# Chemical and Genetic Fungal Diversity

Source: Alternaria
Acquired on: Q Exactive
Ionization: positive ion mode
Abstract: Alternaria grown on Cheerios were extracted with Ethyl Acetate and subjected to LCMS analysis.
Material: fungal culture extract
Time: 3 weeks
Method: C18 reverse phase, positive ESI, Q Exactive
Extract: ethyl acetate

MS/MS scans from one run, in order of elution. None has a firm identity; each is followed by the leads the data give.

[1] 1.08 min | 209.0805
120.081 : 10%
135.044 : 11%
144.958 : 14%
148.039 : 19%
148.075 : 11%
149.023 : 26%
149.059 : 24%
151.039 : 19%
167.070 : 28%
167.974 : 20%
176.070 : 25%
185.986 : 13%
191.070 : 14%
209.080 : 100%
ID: Neutral losses: H2O to 191.070, C2H2O to 167.070, C2H4O2 to 149.059.

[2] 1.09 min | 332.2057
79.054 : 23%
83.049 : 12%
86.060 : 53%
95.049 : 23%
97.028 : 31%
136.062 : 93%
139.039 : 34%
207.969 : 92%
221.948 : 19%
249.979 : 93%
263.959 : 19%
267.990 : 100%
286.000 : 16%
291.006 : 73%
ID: Ion formula probably C16H30NO6+. A better scan would help confirm this. Much of the strong signal is not assigned to this ion.

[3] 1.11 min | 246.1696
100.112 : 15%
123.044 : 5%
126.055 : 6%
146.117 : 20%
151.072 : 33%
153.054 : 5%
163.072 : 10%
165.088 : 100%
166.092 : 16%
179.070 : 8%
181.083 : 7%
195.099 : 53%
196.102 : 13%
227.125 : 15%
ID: Ion formula probably C12H24NO4+. Much of the strong signal is not assigned to this ion.
